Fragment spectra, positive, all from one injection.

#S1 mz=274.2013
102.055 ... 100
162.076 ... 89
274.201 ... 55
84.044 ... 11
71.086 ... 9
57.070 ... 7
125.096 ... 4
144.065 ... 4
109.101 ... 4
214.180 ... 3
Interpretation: Likely formula C14H27NO4 ([M+H]+, ion C14H28NO4+). Observed at 262 s.
Peak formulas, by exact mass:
m/z 57.070 C4H9+
m/z 71.086 C5H11+
m/z 84.044 C4H6NO+
m/z 102.055 C4H8NO2+
m/z 162.076 C6H12NO4+
m/z 274.201 C14H28NO4+ precursor
Possible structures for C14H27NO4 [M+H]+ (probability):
CCCCCC(CC)NC(CCCC(=O)O)C(=O)O (0.07)
3-[2-carboxyethyl(octan-3-yl)amino]propanoic acid, CCCCCC(CC)N(CCC(=O)O)CCC(=O)O (0.07)
none of these (0.86)

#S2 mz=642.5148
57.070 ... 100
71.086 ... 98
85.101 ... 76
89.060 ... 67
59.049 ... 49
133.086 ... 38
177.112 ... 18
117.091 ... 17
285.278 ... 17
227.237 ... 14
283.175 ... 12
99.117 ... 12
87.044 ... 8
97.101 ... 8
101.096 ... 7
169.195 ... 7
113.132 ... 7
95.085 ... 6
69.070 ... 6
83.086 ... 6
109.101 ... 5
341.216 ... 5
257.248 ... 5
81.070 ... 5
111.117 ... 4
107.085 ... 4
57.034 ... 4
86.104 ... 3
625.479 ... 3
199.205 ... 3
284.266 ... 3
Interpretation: Likely formula C33H68O10 ([M+NH4]+, ion C33H72NO10+). Observed at 495 s.
Peak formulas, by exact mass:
m/z 57.070 C4H9+
m/z 59.049 C3H7O+
m/z 69.070 C5H9+
m/z 71.086 C5H11+
m/z 81.070 C6H9+
m/z 83.086 C6H11+
m/z 85.101 C6H13+
m/z 87.044 C4H7O2+
m/z 89.060 C4H9O2+
m/z 95.085 C7H11+
m/z 97.101 C7H13+
m/z 99.117 C7H15+
m/z 101.096 C6H13O+
m/z 107.085 C8H11+
m/z 109.101 C8H13+
m/z 111.117 C8H15+
m/z 113.132 C8H17+
m/z 117.091 C6H13O2+
m/z 133.086 C6H13O3+
m/z 169.195 C12H25+
m/z 177.112 C8H17O4+
m/z 227.237 C15H31O+
m/z 257.248 C16H33O2+
m/z 283.175 C12H27O7+
m/z 285.278 C18H37O2+
m/z 341.216 C15H33O8+
Possible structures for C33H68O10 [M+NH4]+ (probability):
CCCCCCCCCCCCOCC(C)OCC(C)OCC(C)OCCOCCOCCOCCOCCOCCO (0.15)
CCCCCCCCCCCCCOCC(C)OCC(C)OCCOCCOCCOCCOCCOCCOCCO (0.06)
none of these (0.79)

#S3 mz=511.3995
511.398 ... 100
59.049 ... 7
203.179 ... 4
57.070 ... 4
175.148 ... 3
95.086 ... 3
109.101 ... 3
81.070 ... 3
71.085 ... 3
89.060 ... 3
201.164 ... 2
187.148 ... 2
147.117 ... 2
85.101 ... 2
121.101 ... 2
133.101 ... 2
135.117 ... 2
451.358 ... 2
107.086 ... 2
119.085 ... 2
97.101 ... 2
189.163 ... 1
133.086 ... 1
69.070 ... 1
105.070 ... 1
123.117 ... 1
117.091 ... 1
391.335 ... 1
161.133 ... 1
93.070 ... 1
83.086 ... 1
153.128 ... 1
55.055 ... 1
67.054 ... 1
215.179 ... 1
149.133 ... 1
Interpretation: Best ion formula, uncertain: C30H55O6+. A better scan would help confirm this. Observed at 536 s.
Peak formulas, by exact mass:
m/z 55.055 C4H7+
m/z 57.070 C4H9+
m/z 59.049 C3H7O+
m/z 67.054 C5H7+
m/z 69.070 C5H9+
m/z 71.085 C5H11+
m/z 81.070 C6H9+
m/z 83.086 C6H11+
m/z 85.101 C6H13+
m/z 93.070 C7H9+
m/z 95.086 C7H11+
m/z 97.101 C7H13+
m/z 105.070 C8H9+
m/z 107.086 C8H11+
m/z 109.101 C8H13+
m/z 117.091 C6H13O2+
m/z 119.085 C9H11+
m/z 121.101 C9H13+
m/z 123.117 C9H15+
m/z 133.101 C10H13+
m/z 135.117 C10H15+
m/z 147.117 C11H15+
m/z 149.133 C11H17+
m/z 153.128 C10H17O+
m/z 161.133 C12H17+
m/z 175.148 C13H19+
m/z 187.148 C14H19+
m/z 189.163 C14H21+
m/z 201.164 C15H21+
m/z 203.179 C15H23+
m/z 215.179 C16H23+
m/z 391.335 C29H43+
m/z 511.398 C30H55O6+ precursor

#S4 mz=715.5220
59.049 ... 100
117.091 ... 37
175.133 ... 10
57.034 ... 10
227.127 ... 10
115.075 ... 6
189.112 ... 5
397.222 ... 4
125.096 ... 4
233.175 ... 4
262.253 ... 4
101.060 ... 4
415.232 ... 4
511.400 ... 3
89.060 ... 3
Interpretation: Likely PPG (12), CC(O)COC(C)COC(C)COC(C)COC(C)COC(C)COC(C)COC(C)COC(C)COC(C)COC(C)COC(C)CO or a close isomer (C36H74O13, [M+H]+). Class: Organooxygen compounds. Observed at 570 s.
Peak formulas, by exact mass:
m/z 57.034 C3H5O+
m/z 59.049 C3H7O+
m/z 115.075 C6H11O2+
m/z 117.091 C6H13O2+
m/z 125.096 C8H13O+
m/z 175.133 C9H19O3+
m/z 189.112 C9H17O4+
m/z 227.127 C12H19O4+
m/z 233.175 C12H25O4+
Possible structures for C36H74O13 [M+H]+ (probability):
PPG (12), CC(O)COC(C)COC(C)COC(C)COC(C)COC(C)COC(C)COC(C)COC(C)COC(C)COC(C)COC(C)CO (0.42)
none of these (0.58)

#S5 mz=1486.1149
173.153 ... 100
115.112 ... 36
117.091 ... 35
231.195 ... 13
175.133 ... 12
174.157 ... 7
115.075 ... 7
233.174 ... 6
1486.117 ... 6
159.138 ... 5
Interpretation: Small ions: 173.153 C10H21O2+, 117.091 C6H13O2+, 115.112 C7H15O+, 115.075 C6H11O2+. No formula scored well. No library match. Observed at 647 s.

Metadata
Source given for the study: built environment
Acquired on: Q Exactive
Method: C18 positive ESI Q Exactive Plus
Surface location: floor_addIfOfficeOrLab
Setting: office building
Material: vinyl surface swab
Extract: 50% ethanol
Study: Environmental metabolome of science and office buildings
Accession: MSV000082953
